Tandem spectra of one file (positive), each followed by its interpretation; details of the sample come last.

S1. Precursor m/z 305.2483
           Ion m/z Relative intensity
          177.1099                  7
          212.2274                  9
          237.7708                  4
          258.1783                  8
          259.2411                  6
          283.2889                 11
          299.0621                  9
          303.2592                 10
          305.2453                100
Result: Best ion formula, uncertain: C20H33O2+. This scan alone may not settle the call. Observed at 7.2 min.

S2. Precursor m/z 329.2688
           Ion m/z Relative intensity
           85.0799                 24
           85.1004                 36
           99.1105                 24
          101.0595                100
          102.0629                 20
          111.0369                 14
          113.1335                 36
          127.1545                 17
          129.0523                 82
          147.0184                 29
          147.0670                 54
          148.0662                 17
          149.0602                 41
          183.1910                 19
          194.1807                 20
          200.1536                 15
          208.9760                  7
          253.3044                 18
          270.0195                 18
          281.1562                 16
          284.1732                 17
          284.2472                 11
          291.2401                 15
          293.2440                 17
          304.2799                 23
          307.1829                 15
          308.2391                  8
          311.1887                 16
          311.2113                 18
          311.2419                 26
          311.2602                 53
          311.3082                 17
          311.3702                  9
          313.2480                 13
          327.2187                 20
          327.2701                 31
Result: Precursor loses H2O to 311.2602, CH3NO to 284.2472. Fragments with one fitting formula: 113.1335 C8H17+, 85.1004 C6H13+. Observed at 7.0 min.

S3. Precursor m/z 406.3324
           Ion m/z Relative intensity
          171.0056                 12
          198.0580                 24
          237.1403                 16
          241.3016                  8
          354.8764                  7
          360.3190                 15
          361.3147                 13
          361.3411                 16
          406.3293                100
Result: Best ion formula, uncertain: C23H45NNaO3+. This ion alone may not settle the call. Observed at 7.8 min.

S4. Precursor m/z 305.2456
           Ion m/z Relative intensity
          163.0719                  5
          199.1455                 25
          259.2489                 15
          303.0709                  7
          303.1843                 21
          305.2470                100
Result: Best ion formula, uncertain: C20H33O2+. This scan alone may not settle the call. Observed at 7.4 min.

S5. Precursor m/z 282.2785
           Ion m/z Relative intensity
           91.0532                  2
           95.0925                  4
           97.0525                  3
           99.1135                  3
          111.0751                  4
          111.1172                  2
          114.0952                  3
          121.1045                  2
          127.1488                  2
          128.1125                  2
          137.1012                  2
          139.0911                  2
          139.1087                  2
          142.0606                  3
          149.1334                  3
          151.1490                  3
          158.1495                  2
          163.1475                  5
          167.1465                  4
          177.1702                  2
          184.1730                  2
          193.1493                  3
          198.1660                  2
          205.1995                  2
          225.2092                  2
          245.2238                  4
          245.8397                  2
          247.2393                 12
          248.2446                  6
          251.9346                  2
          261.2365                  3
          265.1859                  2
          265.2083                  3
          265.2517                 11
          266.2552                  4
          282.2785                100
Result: Best ion formula, uncertain: C18H36NO+. Observed at 7.3 min.

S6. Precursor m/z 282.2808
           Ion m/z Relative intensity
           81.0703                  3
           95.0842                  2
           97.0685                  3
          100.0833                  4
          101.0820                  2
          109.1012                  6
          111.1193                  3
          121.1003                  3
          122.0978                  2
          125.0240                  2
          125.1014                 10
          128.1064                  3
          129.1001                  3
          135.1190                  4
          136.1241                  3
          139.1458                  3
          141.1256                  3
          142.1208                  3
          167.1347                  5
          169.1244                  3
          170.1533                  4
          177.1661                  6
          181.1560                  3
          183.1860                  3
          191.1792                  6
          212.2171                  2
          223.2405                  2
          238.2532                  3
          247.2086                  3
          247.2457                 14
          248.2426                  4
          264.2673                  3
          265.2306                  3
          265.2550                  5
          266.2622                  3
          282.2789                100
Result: Best ion formula, uncertain: C18H36NO+. Observed at 7.2 min.

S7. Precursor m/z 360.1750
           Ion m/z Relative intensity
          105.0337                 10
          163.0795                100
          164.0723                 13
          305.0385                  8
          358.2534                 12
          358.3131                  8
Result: Composition C20H26NO5+; not identified further. This scan alone may not settle the call. Some main peaks are unassigned, so the spectrum may be mixed. Observed at 7.6 min.

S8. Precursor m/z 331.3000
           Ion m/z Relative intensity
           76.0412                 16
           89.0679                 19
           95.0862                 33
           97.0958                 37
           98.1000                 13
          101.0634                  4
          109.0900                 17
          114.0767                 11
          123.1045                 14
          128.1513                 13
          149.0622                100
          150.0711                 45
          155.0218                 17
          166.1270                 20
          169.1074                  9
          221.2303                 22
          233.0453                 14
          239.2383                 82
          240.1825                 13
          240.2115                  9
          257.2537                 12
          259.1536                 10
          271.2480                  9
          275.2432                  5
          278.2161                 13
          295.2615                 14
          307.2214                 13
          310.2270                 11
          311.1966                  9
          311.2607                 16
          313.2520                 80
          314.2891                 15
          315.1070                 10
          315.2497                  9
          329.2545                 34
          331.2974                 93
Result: Fragments with one fitting formula: 95.0862 C7H11+, 76.0412 C2H6NO2+. Observed at 7.2 min.

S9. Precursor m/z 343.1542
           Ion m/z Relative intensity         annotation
           91.0440                  8
          105.0376                 41
          129.0380                  5
          129.0619                  6
          156.1172                  9
          163.0763                100 C10H11O2+ (*CC(C)OC(=O)c1ccccc1)
          164.0085                  4
          164.0627                  7
          164.0836                 19
          231.0894                  6
          257.1988                  4
          296.2954                  4
          300.1357                  4
          301.2151                  6
          309.2941                  6
          323.1560                  3
          323.2816                  5
          326.2733                  3
          341.0439                  6
          341.1047                  8
          341.1805                  4
          341.2374                  4
Result: [M+H]+ of C20H22O5, probably Di(propylene glycol) dibenzoate, CC(COCC(C)OC(=O)c1ccccc1)OC(=O)c1ccccc1. This scan alone may not settle the call. Observed at 7.1 min.
Chance of each structure for C20H22O5 [M+H]+: 78% Di(propylene glycol) dibenzoate, CC(COCC(C)OC(=O)c1ccccc1)OC(=O)c1ccccc1; 22% other

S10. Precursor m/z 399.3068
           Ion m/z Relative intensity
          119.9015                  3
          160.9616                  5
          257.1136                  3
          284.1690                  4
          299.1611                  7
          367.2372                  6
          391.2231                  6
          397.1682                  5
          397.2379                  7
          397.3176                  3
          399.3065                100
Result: Best ion formula, uncertain: C21H44NaO5+. This ion alone may not settle the call. Observed at 7.0 min.

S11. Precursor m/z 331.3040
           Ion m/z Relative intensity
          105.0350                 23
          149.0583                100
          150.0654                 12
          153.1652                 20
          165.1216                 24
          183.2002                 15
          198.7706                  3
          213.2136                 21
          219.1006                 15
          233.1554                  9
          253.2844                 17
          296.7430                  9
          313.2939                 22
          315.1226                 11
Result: Precursor loses H2O to 313.2939. Fragments with one fitting formula: 153.1652 C11H21+. Observed at 7.7 min.

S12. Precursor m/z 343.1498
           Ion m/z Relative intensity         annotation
          101.0602                  6          C5H9O2+
          105.0358                 40
          163.0351                 10
          163.0753                100 C10H11O2+ (*CC(C)OC(=O)c1ccccc1)
          164.0600                 14
          165.0894                  6 C10H13O2+ (*CC(C)OC(=O)c1ccccc1)
          205.0180                  4
          215.1414                  6         C15H19O+
          282.2601                  4
          323.2504                  8
          324.2804                  4
          341.0638                  6
          341.2322                  7
          341.2654                  4
Result: [M+H]+ of C20H22O5, probably Di(propylene glycol) dibenzoate, CC(COCC(C)OC(=O)c1ccccc1)OC(=O)c1ccccc1. This scan alone may not settle the call. Observed at 7.2 min.
Chance of each structure for C20H22O5 [M+H]+: 78% Di(propylene glycol) dibenzoate, CC(COCC(C)OC(=O)c1ccccc1)OC(=O)c1ccccc1; 22% other

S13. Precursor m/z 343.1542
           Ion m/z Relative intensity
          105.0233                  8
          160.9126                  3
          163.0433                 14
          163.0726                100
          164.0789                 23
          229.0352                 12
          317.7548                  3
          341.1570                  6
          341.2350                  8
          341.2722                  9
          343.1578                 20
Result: Composition C20H23O5+; not identified further. This scan alone may not settle the call. Some main peaks are unassigned, so the spectrum may be mixed. Observed at 8.3 min.

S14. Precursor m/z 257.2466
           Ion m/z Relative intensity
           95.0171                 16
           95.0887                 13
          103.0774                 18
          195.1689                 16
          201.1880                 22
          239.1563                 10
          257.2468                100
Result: Best ion formula, uncertain: C16H33O2+. Observed at 7.6 min.

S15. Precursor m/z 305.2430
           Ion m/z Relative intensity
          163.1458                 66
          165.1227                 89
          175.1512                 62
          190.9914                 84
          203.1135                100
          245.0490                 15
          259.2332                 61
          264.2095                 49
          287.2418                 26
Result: Best ion formula, uncertain: C20H33O2+. This scan alone may not settle the call. Observed at 7.3 min.

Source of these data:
Mass spectrometer: maXis
Study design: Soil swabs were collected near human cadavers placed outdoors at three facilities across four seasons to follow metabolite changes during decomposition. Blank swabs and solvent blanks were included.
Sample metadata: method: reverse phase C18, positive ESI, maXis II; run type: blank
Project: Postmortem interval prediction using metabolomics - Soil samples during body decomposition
